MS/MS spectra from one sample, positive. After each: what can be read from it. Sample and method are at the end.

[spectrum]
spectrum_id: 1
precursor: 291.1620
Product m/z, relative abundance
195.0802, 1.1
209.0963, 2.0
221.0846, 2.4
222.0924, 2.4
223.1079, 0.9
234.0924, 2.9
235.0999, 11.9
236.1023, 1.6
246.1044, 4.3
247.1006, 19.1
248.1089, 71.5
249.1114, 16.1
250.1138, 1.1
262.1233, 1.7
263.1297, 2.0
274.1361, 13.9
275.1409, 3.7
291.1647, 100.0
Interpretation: Mass differences fit NH3 to 274.1361, C4H8 to 235.0999. Candidate ion formulas, none certain: C15H23N4S+ (score 0.69, explains 77%); C17H24ClN2+ (score 0.09, explains 81%). If right, neutral C15H22N4S, [M+H]+. If C15H23N4S+: peaks explained: 274.1361 C15H20N3S+, 247.1006 C12H15N4S+, 246.1044 C13H16N3S+, 235.0999 C11H15N4S+. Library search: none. Retention time: 3.8 min.

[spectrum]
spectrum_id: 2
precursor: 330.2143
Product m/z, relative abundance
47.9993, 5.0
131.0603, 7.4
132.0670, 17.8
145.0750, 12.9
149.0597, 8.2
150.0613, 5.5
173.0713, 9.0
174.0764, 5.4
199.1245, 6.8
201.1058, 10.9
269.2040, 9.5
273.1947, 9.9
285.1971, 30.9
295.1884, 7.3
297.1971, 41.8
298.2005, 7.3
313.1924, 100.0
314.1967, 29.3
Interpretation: Candidate ion formulas, none certain: C19H28N3O2+ (score 0.16, explains 82%). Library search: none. Retention time: 3.6 min.

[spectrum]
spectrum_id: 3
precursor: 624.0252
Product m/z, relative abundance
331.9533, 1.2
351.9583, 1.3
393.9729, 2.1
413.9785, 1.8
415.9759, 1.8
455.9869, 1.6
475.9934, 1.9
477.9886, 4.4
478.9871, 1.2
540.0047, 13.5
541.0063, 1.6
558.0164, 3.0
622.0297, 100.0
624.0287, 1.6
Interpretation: Reads as inorganic or metal-containing ion. A better scan would help confirm this. (p = 0.59). Retention time: 3.8 min.

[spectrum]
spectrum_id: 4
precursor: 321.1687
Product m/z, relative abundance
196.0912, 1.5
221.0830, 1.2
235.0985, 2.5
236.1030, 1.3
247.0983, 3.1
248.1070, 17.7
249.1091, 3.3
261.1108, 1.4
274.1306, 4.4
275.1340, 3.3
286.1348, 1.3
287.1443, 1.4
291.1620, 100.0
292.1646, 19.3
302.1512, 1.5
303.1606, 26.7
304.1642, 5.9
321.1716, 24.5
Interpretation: Reads as metal adduct ion. (p = 0.63). Retention time: 3.5 min.

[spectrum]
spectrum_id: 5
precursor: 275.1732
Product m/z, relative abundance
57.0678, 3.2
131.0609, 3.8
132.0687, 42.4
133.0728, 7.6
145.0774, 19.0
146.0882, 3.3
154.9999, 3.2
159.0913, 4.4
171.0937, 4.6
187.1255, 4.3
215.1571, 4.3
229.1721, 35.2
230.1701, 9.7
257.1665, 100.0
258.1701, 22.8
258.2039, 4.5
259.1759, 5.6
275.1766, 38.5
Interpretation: [M+H]+ of C16H22N2O2; best candidate, uncertain: 9-(1H-benzimidazol-2-yl)nonanoic acid, O=C(O)CCCCCCCCc1nc2ccccc2[nH]1. (p = 0.70). Retention time: 3.7 min.
Possible structures for C16H22N2O2 [M+H]+ (probability): 70% 9-(1H-benzimidazol-2-yl)nonanoic acid, O=C(O)CCCCCCCCc1nc2ccccc2[nH]1; 30% something else
Peak formulas, by exact mass: 275.1766 precursor; 257.1665 C16H21N2O+ (H2O lost); 229.1721 C15H21N2+ (CH2O2 lost); 171.0937 C11H11N2+; 159.0913 C10H11N2+; 145.0774 C9H9N2+

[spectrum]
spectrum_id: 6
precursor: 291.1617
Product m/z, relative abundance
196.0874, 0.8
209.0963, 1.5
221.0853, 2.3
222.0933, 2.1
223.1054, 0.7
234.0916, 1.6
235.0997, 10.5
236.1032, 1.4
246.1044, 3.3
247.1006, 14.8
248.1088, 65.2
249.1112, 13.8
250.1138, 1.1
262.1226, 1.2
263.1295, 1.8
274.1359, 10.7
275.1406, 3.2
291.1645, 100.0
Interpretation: Mass differences fit NH3 to 274.1359, C4H8 to 235.0997. Candidate ion formulas, none certain: C15H23N4S+ (score 0.69, explains 75%); C17H24ClN2+ (score 0.25, explains 82%). If right, neutral C15H22N4S, [M+H]+. If C15H23N4S+: assigned ions: 274.1359 C15H20N3S+, 247.1006 C12H15N4S+, 246.1044 C13H16N3S+, 235.0997 C11H15N4S+. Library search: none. Retention time: 3.8 min.

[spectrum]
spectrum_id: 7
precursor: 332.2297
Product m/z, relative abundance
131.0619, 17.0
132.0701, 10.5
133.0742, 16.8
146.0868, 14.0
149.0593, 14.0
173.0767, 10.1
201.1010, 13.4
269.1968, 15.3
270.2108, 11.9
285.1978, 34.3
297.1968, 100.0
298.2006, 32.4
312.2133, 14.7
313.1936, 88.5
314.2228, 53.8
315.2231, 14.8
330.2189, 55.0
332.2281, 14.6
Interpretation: Mass differences fit H2O to 314.2228, H2O + NH3 to 297.1968. Candidate ion formulas, none certain: C19H30N3O2+ (score 0.25, explains 68%). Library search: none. Retention time: 3.6 min.

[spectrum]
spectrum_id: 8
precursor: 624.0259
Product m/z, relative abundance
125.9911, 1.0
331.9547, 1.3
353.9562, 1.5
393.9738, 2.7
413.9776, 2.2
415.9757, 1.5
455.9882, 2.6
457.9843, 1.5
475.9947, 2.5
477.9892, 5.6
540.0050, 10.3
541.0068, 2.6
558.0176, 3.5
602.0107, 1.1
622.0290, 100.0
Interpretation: Reads as inorganic or metal-containing ion. A better scan would help confirm this. (p = 0.59). Retention time: 3.7 min.

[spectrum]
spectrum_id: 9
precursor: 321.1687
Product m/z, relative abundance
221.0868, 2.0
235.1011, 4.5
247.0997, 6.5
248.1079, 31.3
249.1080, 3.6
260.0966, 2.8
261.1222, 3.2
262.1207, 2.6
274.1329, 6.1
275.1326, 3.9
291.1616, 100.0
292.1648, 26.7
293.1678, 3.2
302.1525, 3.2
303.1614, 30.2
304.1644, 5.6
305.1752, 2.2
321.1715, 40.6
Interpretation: Reads as metal adduct ion. (p = 0.63). Retention time: 3.5 min.

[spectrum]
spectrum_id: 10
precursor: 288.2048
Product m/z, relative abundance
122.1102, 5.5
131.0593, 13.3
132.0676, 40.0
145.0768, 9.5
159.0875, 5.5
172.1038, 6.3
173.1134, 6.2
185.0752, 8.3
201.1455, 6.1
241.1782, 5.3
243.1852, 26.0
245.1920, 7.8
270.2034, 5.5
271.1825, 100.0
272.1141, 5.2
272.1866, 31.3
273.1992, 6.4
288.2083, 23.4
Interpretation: Tentative composition C17H26N3O+. (p = 0.75). Retention time: 3.6 min.
Peak formulas, by exact mass: 288.2083 precursor; 271.1825 C17H23N2O+ (NH3 lost); 243.1852 C16H23N2+ (CH3NO lost); 145.0768 C9H9N2+; 131.0593 C8H7N2+

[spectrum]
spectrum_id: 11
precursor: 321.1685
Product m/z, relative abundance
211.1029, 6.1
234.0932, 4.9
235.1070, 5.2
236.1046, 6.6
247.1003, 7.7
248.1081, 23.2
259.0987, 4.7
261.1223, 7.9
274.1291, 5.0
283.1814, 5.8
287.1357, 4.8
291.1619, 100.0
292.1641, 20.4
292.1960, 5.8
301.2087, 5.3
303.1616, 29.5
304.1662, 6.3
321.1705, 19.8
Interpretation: Reads as metal adduct ion. (p = 0.63). Retention time: 3.5 min.

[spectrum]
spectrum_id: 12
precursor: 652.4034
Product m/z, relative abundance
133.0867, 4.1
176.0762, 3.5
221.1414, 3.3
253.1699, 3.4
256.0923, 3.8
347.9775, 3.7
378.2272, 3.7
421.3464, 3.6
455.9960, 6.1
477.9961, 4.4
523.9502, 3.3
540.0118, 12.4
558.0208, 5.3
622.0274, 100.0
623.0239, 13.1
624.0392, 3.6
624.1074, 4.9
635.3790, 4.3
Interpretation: Tentative composition C28H62NO15+. A better scan would help confirm this. Some main peaks are unassigned, so the spectrum may be mixed. Retention time: 3.7 min.

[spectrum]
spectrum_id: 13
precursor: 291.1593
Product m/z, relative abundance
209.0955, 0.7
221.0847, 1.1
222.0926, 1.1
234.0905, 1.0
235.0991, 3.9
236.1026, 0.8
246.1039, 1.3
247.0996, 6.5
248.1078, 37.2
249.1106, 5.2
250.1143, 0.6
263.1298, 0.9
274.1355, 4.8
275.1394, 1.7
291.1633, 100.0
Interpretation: C18H19N4+; most likely C18H18N4 as [M+H]+. No structure assigned. (p = 0.76). Retention time: 3.8 min.
Possible structures for C18H18N4 [M+H]+ (probability): 23% spiro[1,3-dihydroimidazo[4,5-b]phenazine-2,1'-cyclohexane], c1ccc2nc3cc4c(cc3nc2c1)NC1(CCCCC1)N4; 77% something else
Peak formulas, by exact mass: 291.1633 precursor; 274.1355 C18H16N3+ (NH3 lost); 247.0996 C15H11N4+ (C3H8 lost); 235.0991 C14H11N4+ (C4H8 lost)

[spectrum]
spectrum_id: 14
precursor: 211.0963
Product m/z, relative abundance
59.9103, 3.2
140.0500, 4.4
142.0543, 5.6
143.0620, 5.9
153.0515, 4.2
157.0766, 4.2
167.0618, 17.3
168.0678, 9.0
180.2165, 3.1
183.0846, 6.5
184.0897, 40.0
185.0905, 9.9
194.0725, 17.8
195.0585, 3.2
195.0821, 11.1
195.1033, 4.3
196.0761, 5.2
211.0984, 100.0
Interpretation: Composition C12H11N4+; not identified further. A better scan would help confirm this. Retention time: 3.9 min.

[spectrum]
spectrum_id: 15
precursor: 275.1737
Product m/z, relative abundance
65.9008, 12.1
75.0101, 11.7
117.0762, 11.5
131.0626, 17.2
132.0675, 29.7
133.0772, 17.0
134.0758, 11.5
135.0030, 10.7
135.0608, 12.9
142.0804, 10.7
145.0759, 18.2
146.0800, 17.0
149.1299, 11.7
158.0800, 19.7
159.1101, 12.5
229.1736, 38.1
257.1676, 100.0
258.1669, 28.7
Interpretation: C16H23N2O2+; most likely C16H22N2O2 as [M+H]+. No structure assigned. Some main peaks are unassigned, so the spectrum may be mixed. Retention time: 3.7 min.

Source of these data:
Instrument: impact
Preparation in this study: Sea surface water extracted on C18 or carbon solid phase; aerosol collected as sea spray; injections of 5-20 uL; reversed-phase LC on Bruker maXis Impact QTOF.
This injection: extract: carbon solid-phase filter; material: sea surface water; method: injection 20 uL
Title: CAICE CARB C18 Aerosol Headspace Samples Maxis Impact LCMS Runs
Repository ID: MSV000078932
